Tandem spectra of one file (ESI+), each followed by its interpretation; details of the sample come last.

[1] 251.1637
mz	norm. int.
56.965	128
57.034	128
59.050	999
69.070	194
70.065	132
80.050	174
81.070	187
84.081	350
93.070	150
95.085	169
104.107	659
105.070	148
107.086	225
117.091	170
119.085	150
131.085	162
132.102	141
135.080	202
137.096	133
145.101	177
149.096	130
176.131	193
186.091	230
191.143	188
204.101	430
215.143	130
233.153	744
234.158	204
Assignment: Precursor loses H2O to 233.153, 2 H2O to 215.143, C2H4O2 to 191.143, C2H5NO2 to 176.131. Low-mass fragments fit 145.101 C11H13+, 131.085 C10H11+, 119.085 C9H11+, 107.086 C8H11+, 105.070 C8H9+, 104.107 C5H14NO+, 95.085 C7H11+, 93.070 C7H9+, 84.081 C5H10N+, 81.070 C6H9+, 70.065 C4H8N+, 69.070 C5H9+, 59.050 C3H7O+, 57.034 C3H5O+. Retention 2.5 min.

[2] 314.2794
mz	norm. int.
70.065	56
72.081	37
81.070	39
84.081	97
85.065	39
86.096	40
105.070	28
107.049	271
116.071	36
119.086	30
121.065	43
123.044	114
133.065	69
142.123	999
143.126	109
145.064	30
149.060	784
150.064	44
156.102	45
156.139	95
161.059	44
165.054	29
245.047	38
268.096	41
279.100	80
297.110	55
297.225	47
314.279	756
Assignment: Ranked ion formulas (unconfirmed): C17H36N3O2+ (78% of fragment height). If right, neutral C17H35N3O2, [M+H]+. Under C17H36N3O2+: assigned ions: 156.139 C9H18NO+, 156.102 C8H14NO2+, 149.060 C9H9O2+, 142.123 C8H16NO+, 133.065 C9H9O+, 123.044 C7H7O2+, 121.065 C8H9O+, 107.049 C7H7O+, 86.096 C5H12N+, 84.081 C5H10N+, 70.065 C4H8N+. Retention 2.5 min.

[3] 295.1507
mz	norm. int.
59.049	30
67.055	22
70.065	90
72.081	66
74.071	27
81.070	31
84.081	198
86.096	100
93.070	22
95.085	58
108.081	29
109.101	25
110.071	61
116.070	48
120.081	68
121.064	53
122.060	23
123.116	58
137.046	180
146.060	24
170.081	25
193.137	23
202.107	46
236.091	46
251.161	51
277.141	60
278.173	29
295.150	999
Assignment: Ranked ion formulas (unconfirmed): C12H19N6O3+ (97% of fragment height); C12H27N2O2S2+ (84% of fragment height). If right, neutral C12H18N6O3, [M+H]+. Under C12H19N6O3+: main product ions: 277.141 C12H17N6O2+, 251.161 C11H19N6O+, 170.081 C8H12NO3+, 146.060 C9H8NO+, 137.046 C5H5N4O+, 122.060 C7H8NO+, 121.064 C8H9O+, 120.081 C8H10N+, 116.070 C5H10NO2+, 110.071 C5H8N3+, 109.101 C8H13+, 108.081 C7H10N+, 95.085 C7H11+, 93.070 C7H9+, 86.096 C5H12N+, 84.081 C5H10N+, 81.070 C6H9+, 72.081 C4H10N+, 70.065 C4H8N+, 67.055 C5H7+, 59.049 C3H7O+. Precursor loses H2O to 277.141, CO2 to 251.161. Retention 2.5 min.

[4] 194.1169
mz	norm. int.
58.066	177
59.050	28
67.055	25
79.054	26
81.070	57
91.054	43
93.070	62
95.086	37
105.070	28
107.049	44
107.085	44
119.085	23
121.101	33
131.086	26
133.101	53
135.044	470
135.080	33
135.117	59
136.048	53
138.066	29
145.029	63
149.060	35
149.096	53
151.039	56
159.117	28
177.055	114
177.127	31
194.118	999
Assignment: Tentative composition C11H16NO2+. Estimated probability 0.79. Retention 2.5 min.
Peak assignments: 194.118: C11H16NO2+ (precursor); 149.096: C10H13O+ loss of CH3NO; 149.060: C9H9O2+ loss of C2H7N; 135.117: C10H15+ loss of CHNO2; 135.080: C9H11O+ loss of C2H5NO; 135.044: C8H7O2+ loss of C3H9N; 133.101: C10H13+ loss of CH3NO2; 131.086: C10H11+ loss of CH5NO2; 119.085: C9H11+ loss of C2H5NO2; 107.085: C8H11+ loss of C3H5NO2; 107.049: C7H7O+ loss of C4H9NO; 105.070: C8H9+ loss of C3H7NO2; 95.086: C7H11+ loss of C4H5NO2; 93.070: C7H9+ loss of C4H7NO2; 91.054: C7H7+ loss of C4H9NO2; 81.070: C6H9+ loss of C5H7NO2; 79.054: C6H7+ loss of C5H9NO2; 67.055: C5H7+ loss of C6H9NO2; 59.050: C3H7O+ loss of C8H9NO; 58.066: C3H8N+ loss of C8H8O2
Candidates for C11H16NO2 [M]+, with the chance of each: 16% (4-carboxyphenyl)methyl-trimethylazanium, C[N+](C)(C)Cc1ccc(C(=O)O)cc1; 84% none of these

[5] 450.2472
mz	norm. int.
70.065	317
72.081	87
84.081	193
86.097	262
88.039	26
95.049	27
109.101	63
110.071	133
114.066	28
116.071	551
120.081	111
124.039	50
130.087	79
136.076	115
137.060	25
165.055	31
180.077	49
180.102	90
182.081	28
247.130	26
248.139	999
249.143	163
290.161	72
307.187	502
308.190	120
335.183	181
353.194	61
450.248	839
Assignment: Low-mass fragments fit 120.081 C8H10N+, 116.071 C5H10NO2+, 109.101 C8H13+, 86.097 C5H12N+, 84.081 C5H10N+, 72.081 C4H10N+, 70.065 C4H8N+. Retention 2.5 min.

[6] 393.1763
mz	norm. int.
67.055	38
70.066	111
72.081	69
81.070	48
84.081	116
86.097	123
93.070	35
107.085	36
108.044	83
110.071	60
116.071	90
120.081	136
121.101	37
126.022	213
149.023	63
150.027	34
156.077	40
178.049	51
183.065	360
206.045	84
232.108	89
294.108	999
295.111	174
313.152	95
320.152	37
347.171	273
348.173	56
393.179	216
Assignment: Tentative composition C18H25N4O6+. Estimated probability 0.78. Retention 2.5 min.
Peak assignments: 393.179: C18H25N4O6+ (precursor); 347.171: C17H23N4O4+ loss of CH2O2; 313.152: C13H21N4O5+ loss of C5H4O; 294.108: C13H16N3O5+ loss of C5H9NO; 232.108: C12H14N3O2+ loss of C6H11NO4; 206.045: C10H8NO4+ loss of C8H17N3O2; 183.065: C9H11O4+; 178.049: C9H8NO3+; 156.077: C6H10N3O2+; 149.023: C8H5O3+; 120.081: C8H10N+; 116.071: C5H10NO2+; 110.071: C5H8N3+; 108.044: C6H6NO+; 86.097: C5H12N+; 84.081: C5H10N+; 81.070: C6H9+; 72.081: C4H10N+; 70.066: C4H8N+

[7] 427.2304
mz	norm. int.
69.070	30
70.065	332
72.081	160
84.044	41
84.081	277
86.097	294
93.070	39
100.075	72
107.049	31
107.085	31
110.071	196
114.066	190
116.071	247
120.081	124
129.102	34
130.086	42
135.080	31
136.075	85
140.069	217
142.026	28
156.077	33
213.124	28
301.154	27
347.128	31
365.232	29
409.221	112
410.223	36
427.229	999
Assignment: Precursor loses H2O to 409.221. Low-mass fragments fit 120.081 C8H10N+, 116.071 C5H10NO2+, 107.085 C8H11+, 93.070 C7H9+, 86.097 C5H12N+, 84.081 C5H10N+, 84.044 C4H6NO+, 72.081 C4H10N+, 70.065 C4H8N+, 69.070 C5H9+. Retention 2.5 min.

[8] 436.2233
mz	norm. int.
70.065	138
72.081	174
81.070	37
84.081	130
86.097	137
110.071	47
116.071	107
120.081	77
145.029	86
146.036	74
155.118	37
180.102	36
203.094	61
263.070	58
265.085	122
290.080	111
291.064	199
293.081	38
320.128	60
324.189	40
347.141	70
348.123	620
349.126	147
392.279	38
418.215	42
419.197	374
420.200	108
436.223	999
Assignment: Likely formula C25H29N3O4 ([M+H]+, ion C25H30N3O4+). Estimated probability 0.89. Retention 2.5 min.
Peak assignments: 436.223: C25H30N3O4+ (precursor); 419.197: C25H27N2O4+ loss of NH3; 418.215: C25H28N3O3+ loss of H2O; 348.123: C21H18NO4+ loss of C4H12N2; 320.128: C20H18NO3+ loss of C5H12N2O; 293.081: C18H13O4+ loss of C7H17N3; 290.080: C18H12NO3+ loss of C7H18N2O; 265.085: C17H13O3+ loss of C8H17N3O; 263.070: C17H11O3+ loss of C8H19N3O; 180.102: C10H14NO2+; 155.118: C8H15N2O+; 146.036: C9H6O2+•; 145.029: C9H5O2+; 120.081: C8H10N+; 116.071: C5H10NO2+; 110.071: C5H8N3+; 86.097: C5H12N+; 84.081: C5H10N+; 81.070: C6H9+; 72.081: C4H10N+; 70.065: C4H8N+
Candidates for C25H29N3O4 [M+H]+, with the chance of each: 22% Cadabicine, O=C1C=Cc2ccc(O)c(c2)Oc2ccc(cc2)C=CC(=O)NCCCNCCCCN1; 6% O=C1C=Cc2ccc(cc2)Oc2cc(ccc2O)C=CC(=O)NCCCNCCCCN1 (in silico); 72% none of these

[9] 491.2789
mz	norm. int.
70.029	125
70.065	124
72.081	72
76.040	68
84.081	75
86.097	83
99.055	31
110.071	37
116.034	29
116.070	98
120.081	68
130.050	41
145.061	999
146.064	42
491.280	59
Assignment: Low-mass fragments fit 120.081 C8H10N+, 116.070 C5H10NO2+, 86.097 C5H12N+, 84.081 C5H10N+, 76.040 C2H6NO2+, 72.081 C4H10N+, 70.065 C4H8N+, 70.029 C3H4NO+. Retention 2.5 min.

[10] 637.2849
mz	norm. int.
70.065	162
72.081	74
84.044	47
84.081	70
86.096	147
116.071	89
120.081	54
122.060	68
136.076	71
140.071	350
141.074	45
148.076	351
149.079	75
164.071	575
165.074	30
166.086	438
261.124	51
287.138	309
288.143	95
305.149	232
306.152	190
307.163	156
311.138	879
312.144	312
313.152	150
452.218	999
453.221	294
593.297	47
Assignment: Tentative composition C33H41N4O9+. Estimated probability 0.74. Retention 2.5 min.
Peak assignments: 593.297: C32H41N4O7+ loss of CO2; 452.218: C25H30N3O5+ loss of C8H11NO4; 311.138: C18H19N2O3+; 305.149: C16H21N2O4+; 287.138: C16H19N2O3+; 261.124: C14H17N2O3+; 166.086: C9H12NO2+; 164.071: C9H10NO2+; 148.076: C9H10NO+; 140.071: C7H10NO2+; 136.076: C8H10NO+; 122.060: C7H8NO+; 120.081: C8H10N+; 116.071: C5H10NO2+; 86.096: C5H12N+; 84.081: C5H10N+; 84.044: C4H6NO+; 72.081: C4H10N+; 70.065: C4H8N+

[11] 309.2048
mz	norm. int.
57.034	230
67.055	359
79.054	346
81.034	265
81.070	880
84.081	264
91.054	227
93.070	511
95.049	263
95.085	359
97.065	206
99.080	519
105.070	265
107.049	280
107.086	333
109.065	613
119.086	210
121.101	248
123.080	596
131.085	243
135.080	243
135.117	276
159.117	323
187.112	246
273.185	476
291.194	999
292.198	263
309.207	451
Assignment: Precursor loses H2O to 291.194, 2 H2O to 273.185. Low-mass fragments fit 159.117 C12H15+, 135.117 C10H15+, 131.085 C10H11+, 119.086 C9H11+, 107.086 C8H11+, 105.070 C8H9+, 95.085 C7H11+, 93.070 C7H9+, 91.054 C7H7+, 84.081 C5H10N+, 81.070 C6H9+, 79.054 C6H7+, 67.055 C5H7+, 57.034 C3H5O+. Retention 2.5 min.

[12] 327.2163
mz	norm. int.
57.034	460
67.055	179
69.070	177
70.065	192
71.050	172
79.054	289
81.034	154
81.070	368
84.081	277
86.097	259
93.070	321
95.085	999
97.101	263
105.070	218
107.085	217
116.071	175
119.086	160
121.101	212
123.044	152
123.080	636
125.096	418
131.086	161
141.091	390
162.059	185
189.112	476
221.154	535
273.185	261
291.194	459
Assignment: Precursor loses 2 H2O to 291.194, 3 H2O to 273.185. Low-mass fragments fit 131.086 C10H11+, 119.086 C9H11+, 116.071 C5H10NO2+, 107.085 C8H11+, 105.070 C8H9+, 97.101 C7H13+, 95.085 C7H11+, 93.070 C7H9+, 86.097 C5H12N+, 84.081 C5H10N+, 81.070 C6H9+, 79.054 C6H7+, 71.050 C4H7O+, 70.065 C4H8N+, 69.070 C5H9+, 67.055 C5H7+, 57.034 C3H5O+. Retention 2.5 min.

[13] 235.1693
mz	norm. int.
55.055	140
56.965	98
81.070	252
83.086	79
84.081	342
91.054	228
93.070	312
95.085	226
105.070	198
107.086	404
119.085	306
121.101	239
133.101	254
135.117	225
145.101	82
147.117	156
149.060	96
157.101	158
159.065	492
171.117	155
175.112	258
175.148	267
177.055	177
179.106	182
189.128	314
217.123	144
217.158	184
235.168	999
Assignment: Precursor loses H2O to 217.158, C2H6O to 189.128, C4H8 to 179.106, C2H4O2 to 175.148. Low-mass fragments fit 147.117 C11H15+, 145.101 C11H13+, 135.117 C10H15+, 133.101 C10H13+, 119.085 C9H11+, 107.086 C8H11+, 105.070 C8H9+, 95.085 C7H11+, 93.070 C7H9+, 91.054 C7H7+, 84.081 C5H10N+, 83.086 C6H11+, 81.070 C6H9+, 55.055 C4H7+. Retention 2.5 min.

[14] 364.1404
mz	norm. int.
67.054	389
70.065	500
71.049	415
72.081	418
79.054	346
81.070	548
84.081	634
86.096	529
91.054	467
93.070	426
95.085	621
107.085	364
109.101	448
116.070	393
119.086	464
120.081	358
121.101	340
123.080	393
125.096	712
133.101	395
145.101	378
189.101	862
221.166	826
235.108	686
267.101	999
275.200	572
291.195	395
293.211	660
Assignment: Low-mass fragments fit 145.101 C11H13+, 133.101 C10H13+, 120.081 C8H10N+, 119.086 C9H11+, 116.070 C5H10NO2+, 109.101 C8H13+, 107.085 C8H11+, 95.085 C7H11+, 93.070 C7H9+, 91.054 C7H7+, 86.096 C5H12N+, 84.081 C5H10N+, 81.070 C6H9+, 79.054 C6H7+, 72.081 C4H10N+, 71.049 C4H7O+, 70.065 C4H8N+, 67.054 C5H7+. Retention 2.5 min.

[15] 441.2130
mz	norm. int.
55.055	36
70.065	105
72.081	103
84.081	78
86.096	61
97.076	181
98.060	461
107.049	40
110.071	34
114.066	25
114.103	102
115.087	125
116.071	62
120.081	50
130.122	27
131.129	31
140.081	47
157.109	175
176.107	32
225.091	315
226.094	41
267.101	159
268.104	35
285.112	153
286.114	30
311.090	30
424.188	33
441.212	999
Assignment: Likely formula C23H28N4O5 ([M+H]+, ion C23H29N4O5+). Estimated probability 0.77. Retention 2.5 min.
Peak assignments: 441.212: C23H29N4O5+ (precursor); 424.188: C23H26N3O5+ loss of NH3; 311.090: C18H15O5+ loss of C5H14N4; 285.112: C17H17O4+ loss of C6H12N4O; 267.101: C17H15O3+ loss of C6H14N4O2; 225.091: C15H13O2+; 176.107: C11H14NO+; 157.109: C6H13N4O+; 140.081: C6H10N3O+; 131.129: C5H15N4+; 130.122: C7H16NO+; 120.081: C8H10N+; 116.071: C5H10NO2+; 115.087: C5H11N2O+; 114.103: C5H12N3+; 114.066: C4H8N3O+; 110.071: C5H8N3+; 107.049: C7H7O+; 98.060: C5H8NO+; 97.076: C5H9N2+; 86.096: C5H12N+; 84.081: C5H10N+; 72.081: C4H10N+; 70.065: C4H8N+; 55.055: C4H7+
Candidates for C23H28N4O5 [M+H]+, with the chance of each: 13% N=C(N)NCCCCNC(=O)C1c2cc(CCC(=O)O)ccc2OC1c1ccc(O)cc1 (in silico); 3% N=C(N)NCCCCNC(=O)C1C(c2ccc(O)cc2)C(C(=O)O)C1c1ccc(O)cc1 (in silico); 84% none of these

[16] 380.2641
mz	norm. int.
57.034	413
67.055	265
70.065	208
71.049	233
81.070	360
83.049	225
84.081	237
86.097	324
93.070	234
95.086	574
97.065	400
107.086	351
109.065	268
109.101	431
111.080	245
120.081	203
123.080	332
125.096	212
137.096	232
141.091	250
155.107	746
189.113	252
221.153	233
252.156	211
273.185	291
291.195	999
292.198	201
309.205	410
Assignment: Tentative composition C18H38NO7+. Estimated probability 0.78. Retention 2.6 min.
Peak assignments: 309.205: C18H29O4+ loss of H9NO3; 291.195: C18H27O3+ loss of H11NO4; 189.113: C9H17O4+ loss of C9H21NO3; 155.107: C9H15O2+; 141.091: C8H13O2+; 137.096: C9H13O+; 125.096: C8H13O+; 123.080: C8H11O+; 111.080: C7H11O+; 109.101: C8H13+; 109.065: C7H9O+; 107.086: C8H11+; 97.065: C6H9O+; 95.086: C7H11+; 93.070: C7H9+; 83.049: C5H7O+; 81.070: C6H9+; 71.049: C4H7O+; 67.055: C5H7+; 57.034: C3H5O+

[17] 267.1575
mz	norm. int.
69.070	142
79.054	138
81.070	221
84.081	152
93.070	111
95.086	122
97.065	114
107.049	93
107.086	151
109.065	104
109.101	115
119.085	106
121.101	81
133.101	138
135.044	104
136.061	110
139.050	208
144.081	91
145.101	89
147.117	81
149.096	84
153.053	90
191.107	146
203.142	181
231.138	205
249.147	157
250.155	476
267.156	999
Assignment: Precursor loses H2O to 249.147, 2 H2O to 231.138, CH2O2 + H2O to 203.142. Low-mass fragments fit 147.117 C11H15+, 145.101 C11H13+, 144.081 C10H10N+, 133.101 C10H13+, 119.085 C9H11+, 109.101 C8H13+, 107.086 C8H11+, 95.086 C7H11+, 93.070 C7H9+, 84.081 C5H10N+, 81.070 C6H9+, 79.054 C6H7+, 69.070 C5H9+. Retention 2.6 min.

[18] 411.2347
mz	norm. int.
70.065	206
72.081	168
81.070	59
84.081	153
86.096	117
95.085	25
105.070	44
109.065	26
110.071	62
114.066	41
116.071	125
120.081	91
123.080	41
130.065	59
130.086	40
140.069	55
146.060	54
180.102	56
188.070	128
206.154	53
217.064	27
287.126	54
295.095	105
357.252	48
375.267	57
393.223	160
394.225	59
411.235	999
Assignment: Precursor loses H2O to 393.223. Low-mass fragments fit 130.065 C9H8N+, 120.081 C8H10N+, 116.071 C5H10NO2+, 105.070 C8H9+, 95.085 C7H11+, 86.096 C5H12N+, 84.081 C5H10N+, 81.070 C6H9+, 72.081 C4H10N+, 70.065 C4H8N+. Retention 2.6 min.

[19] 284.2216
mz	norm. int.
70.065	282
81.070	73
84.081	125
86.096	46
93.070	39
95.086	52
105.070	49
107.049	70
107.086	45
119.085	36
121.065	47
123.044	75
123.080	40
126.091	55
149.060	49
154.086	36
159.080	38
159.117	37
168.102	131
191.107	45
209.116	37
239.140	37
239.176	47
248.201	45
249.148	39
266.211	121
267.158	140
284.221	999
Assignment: Likely formula C16H29NO3 ([M+H]+, ion C16H30NO3+). Estimated probability 0.72. Retention 2.6 min.
Peak assignments: 284.221: C16H30NO3+ (precursor); 266.211: C16H28NO2+ loss of H2O; 248.201: C16H26NO+ loss of 2 H2O; 168.102: C9H14NO2+ loss of C7H16O; 154.086: C8H12NO2+ loss of C8H18O; 149.060: C9H9O2+ loss of C7H21NO; 126.091: C7H12NO+ loss of C9H18O2; 123.080: C8H11O+ loss of C8H19NO2; 123.044: C7H7O2+ loss of C9H23NO; 121.065: C8H9O+ loss of C8H21NO2; 119.085: C9H11+ loss of C7H19NO3; 107.086: C8H11+ loss of C8H19NO3; 107.049: C7H7O+ loss of C9H23NO2; 105.070: C8H9+ loss of C8H21NO3; 95.086: C7H11+ loss of C9H19NO3; 93.070: C7H9+ loss of C9H21NO3; 86.096: C5H12N+ loss of C11H18O3; 84.081: C5H10N+; 81.070: C6H9+; 70.065: C4H8N+

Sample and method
Organism or sample type: Mus musculus
Instrument: Q Exactive
Study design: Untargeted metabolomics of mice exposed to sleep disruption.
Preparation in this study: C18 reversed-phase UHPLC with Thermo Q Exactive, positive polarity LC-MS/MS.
Treatment: sleep disruption (group not specified)
Method: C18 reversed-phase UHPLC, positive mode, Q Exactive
Strain: C57BL/6N
Study: ONR MouseStudy
Keywords: Sleep disruption
